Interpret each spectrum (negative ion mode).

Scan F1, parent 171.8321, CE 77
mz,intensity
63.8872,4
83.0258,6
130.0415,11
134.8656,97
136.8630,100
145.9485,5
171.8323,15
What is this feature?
Likely inorganic or metal-containing ion. This scan alone may not settle the call. Estimated probability 0.78. Retention time: 0.2 min.

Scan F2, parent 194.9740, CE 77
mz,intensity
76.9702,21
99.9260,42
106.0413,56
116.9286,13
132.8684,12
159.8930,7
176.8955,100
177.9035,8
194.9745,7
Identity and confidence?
Likely inorganic or metal-containing ion. Estimated probability 0.80. The spectrum may be mixed. Retention time: 0.2 min.

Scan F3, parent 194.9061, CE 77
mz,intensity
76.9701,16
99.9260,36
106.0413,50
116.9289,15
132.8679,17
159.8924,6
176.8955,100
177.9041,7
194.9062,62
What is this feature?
Likely inorganic or metal-containing ion. Estimated probability 0.80. Retention time: 0.3 min.

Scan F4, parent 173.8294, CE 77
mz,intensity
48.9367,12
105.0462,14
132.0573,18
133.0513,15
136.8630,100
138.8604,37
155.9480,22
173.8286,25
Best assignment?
Likely inorganic or metal-containing ion. Estimated probability 0.80. Retention time: 0.2 min.

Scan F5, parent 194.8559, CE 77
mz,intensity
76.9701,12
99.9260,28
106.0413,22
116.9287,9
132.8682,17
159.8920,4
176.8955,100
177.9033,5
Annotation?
Likely inorganic or metal-containing ion. Estimated probability 0.80. The spectrum may be mixed. Retention time: 0.3 min.

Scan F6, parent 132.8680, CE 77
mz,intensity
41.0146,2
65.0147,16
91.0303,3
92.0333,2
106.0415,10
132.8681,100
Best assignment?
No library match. No confident formula. Retention time: 0.3 min.

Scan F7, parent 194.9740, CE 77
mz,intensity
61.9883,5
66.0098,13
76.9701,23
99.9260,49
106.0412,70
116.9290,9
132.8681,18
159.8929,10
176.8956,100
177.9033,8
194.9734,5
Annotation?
Likely inorganic or metal-containing ion. Estimated probability 0.80. The spectrum may be mixed. Retention time: 0.2 min.

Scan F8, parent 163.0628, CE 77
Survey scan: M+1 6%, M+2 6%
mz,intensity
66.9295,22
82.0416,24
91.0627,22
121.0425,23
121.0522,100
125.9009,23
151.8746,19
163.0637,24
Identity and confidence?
Best ion formula, uncertain: C7H7N4O-. Estimated probability 0.58. Retention time: 0.3 min.
Assigned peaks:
  m/z 82.0416 C3H4N3-
  m/z 121.0522 C5H5N4-
  m/z 163.0637 precursor

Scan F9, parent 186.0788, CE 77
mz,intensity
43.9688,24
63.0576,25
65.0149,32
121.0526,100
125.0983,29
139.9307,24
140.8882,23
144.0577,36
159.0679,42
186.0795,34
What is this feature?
Likely formula C9H9N5 ([M-H]-, ion C9H8N5-). This scan alone may not settle the call. Estimated probability 0.84. The spectrum may be mixed. Retention time: 0.2 min.
Assigned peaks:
  m/z 65.0149 C3HN2-
  m/z 121.0526 C5H5N4-
  m/z 144.0577 C8H6N3-
  m/z 159.0679 C8H7N4-
  m/z 186.0795 precursor

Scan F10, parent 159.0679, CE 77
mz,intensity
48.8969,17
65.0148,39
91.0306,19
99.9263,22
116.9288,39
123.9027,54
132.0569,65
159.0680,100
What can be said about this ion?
Composition C8H7N4-; not identified further. This scan alone may not settle the call. The spectrum may be mixed. Retention time: 0.2 min.

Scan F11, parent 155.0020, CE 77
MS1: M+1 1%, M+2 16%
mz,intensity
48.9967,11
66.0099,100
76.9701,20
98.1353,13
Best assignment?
Best ion formula, uncertain: C3H7O5S-. This scan alone may not settle the call. Retention time: 0.3 min.

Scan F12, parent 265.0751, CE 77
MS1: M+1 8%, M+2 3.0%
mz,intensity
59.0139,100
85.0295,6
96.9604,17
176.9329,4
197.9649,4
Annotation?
Composition C10H17O6S-; not identified further. This scan alone may not settle the call. Estimated probability 0.92. Retention time: 0.2 min.
Assigned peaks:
  m/z 59.0139 C2H3O2-
  m/z 85.0295 C4H5O2-
  m/z 96.9604 HO4S-

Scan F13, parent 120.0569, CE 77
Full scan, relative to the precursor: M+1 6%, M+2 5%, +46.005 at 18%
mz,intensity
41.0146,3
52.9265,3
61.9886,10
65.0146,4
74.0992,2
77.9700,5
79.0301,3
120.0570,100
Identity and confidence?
Composition C6H6N3-; not identified further. Retention time: 0.2 min.

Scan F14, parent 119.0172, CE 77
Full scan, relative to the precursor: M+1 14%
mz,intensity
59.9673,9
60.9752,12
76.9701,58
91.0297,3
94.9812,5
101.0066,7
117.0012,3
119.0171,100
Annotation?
Best ion formula, uncertain: C4H7O2S-. Estimated probability 0.51. Retention time: 0.2 min.
Assigned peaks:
  m/z 60.9752 CHOS-
  m/z 76.9701 CHO2S-
  m/z 101.0066 C4H5OS-
  m/z 119.0171 precursor

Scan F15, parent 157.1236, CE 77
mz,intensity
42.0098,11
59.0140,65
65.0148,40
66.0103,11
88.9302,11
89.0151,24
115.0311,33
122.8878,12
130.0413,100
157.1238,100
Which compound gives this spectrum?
Likely formula C9H18O2 ([M-H]-, ion C9H17O2-). The spectrum may be mixed. Retention time: 0.2 min.

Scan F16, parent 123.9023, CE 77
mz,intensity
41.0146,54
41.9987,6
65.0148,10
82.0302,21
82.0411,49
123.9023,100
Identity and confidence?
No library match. No confident formula. The spectrum may be mixed. Retention time: 0.2 min.

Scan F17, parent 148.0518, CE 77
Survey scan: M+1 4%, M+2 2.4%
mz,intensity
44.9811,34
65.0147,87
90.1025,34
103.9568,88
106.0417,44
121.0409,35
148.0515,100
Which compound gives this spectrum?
Likely formula C7H7N3O ([M-H]-, ion C7H6N3O-). Estimated probability 0.92. Retention time: 0.3 min.
Chance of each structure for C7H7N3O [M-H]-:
  5-methyl-1H-pyrazolo[1,5-a]pyrimidin-7-one, Cc1cc(=O)n2[nH]ccc2n1 (0.09)
  4-amino-6-methyl-2-oxo-1H-pyridine-3-carbonitrile, Cc1cc(N)c(C#N)c(=O)[nH]1 (0.03)
  other (0.88)
Assigned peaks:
  m/z 65.0147 C3HN2-
  m/z 106.0417 C5H4N3-
  m/z 121.0409 C6H5N2O-
  m/z 148.0515 precursor

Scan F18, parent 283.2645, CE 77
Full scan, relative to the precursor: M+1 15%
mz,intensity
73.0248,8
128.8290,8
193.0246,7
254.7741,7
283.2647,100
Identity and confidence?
Composition C18H35O2-; not identified further. Retention time: 0.3 min.

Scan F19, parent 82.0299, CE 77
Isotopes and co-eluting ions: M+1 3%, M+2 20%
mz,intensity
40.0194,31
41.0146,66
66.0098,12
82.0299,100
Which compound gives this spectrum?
Best ion formula, uncertain: C4H4NO-. This scan alone may not settle the call. Retention time: 0.3 min.

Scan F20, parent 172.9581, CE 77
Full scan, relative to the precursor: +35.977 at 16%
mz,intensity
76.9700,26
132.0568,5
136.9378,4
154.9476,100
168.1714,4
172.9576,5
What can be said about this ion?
Composition C2H5O5S2-; not identified further. This scan alone may not settle the call. Estimated probability 0.91. Retention time: 0.3 min.
Assigned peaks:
  m/z 76.9700 CHO2S-
  m/z 136.9378 C2HO3S2-
  m/z 154.9476 C2H3O4S2-
  m/z 172.9576 precursor

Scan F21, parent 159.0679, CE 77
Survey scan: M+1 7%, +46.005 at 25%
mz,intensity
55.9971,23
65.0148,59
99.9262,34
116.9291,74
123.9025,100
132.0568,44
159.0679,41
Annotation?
Composition C8H7N4-; not identified further. This scan alone may not settle the call. Much of the strong signal is not assigned to this ion. Retention time: 0.2 min.

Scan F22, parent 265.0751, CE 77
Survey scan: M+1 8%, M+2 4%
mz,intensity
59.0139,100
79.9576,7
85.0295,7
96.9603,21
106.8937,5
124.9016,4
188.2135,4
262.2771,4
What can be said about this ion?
Composition C10H17O6S-; not identified further. This scan alone may not settle the call. Estimated probability 0.92. Retention time: 0.3 min.
Assigned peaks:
  m/z 59.0139 C2H3O2-
  m/z 85.0295 C4H5O2-
  m/z 96.9603 HO4S-

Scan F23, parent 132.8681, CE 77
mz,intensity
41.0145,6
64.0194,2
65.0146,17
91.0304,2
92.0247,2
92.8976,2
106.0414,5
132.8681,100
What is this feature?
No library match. No confident formula. Retention time: 0.2 min.

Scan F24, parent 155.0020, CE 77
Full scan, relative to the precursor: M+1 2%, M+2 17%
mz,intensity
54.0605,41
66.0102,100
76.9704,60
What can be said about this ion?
Best ion formula, uncertain: C3H7O5S-. This scan alone may not settle the call. Retention time: 0.2 min.

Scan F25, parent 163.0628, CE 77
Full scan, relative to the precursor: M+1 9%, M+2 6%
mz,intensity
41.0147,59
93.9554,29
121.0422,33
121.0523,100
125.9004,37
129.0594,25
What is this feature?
Likely formula C7H8N4O ([M-H]-, ion C7H7N4O-). This scan alone may not settle the call. Estimated probability 0.79. Retention time: 0.2 min.
Chance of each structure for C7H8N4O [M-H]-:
  2,5-dimethyl-1H-[1,2,4]triazolo[1,5-a]pyrimidin-7-one, Cc1cc(=O)n2[nH]c(C)nc2n1 (0.12)
  CC(=O)Nc1ccnn1CC#N (in silico) (0.03)
  other (0.85)
Assigned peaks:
  m/z 121.0523 C5H5N4-

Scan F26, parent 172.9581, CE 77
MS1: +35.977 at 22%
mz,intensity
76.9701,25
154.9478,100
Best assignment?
Composition C2H5O5S2-; not identified further. This scan alone may not settle the call. Estimated probability 0.91. Retention time: 0.2 min.
Assigned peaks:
  m/z 76.9701 CHO2S-
  m/z 154.9478 C2H3O4S2-

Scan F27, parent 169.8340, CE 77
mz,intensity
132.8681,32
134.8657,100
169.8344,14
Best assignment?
Likely inorganic or metal-containing ion. This scan alone may not settle the call. Estimated probability 0.78. Retention time: 0.2 min.

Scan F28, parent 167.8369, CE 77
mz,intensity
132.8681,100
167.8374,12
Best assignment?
Likely inorganic or metal-containing ion. Estimated probability 0.65. Retention time: 0.3 min.

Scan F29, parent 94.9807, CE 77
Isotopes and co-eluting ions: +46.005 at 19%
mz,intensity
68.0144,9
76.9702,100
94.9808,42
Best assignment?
Likely formula CH4O3S ([M-H]-, ion CH3O3S-). This scan alone may not settle the call. Estimated probability 0.77. Retention time: 0.3 min.
Chance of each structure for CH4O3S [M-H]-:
  Methanesulfonic acid, CS(=O)(=O)O (0.29)
  C=S(=O)(O)O (0.04)
  other (0.67)
Assigned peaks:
  m/z 76.9702 CHO2S-
  m/z 94.9808 precursor

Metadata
Species: Escherichia coli
Mass spectrometer: Thermo Orbitrap Exploris 240
Preparation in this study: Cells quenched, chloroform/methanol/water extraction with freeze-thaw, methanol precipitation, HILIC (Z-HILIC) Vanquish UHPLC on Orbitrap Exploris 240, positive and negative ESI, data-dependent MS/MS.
Material: bacterial cell pellet
Strain: clinical isolate
Time: 0 h
Dose: 4x MIC
Project: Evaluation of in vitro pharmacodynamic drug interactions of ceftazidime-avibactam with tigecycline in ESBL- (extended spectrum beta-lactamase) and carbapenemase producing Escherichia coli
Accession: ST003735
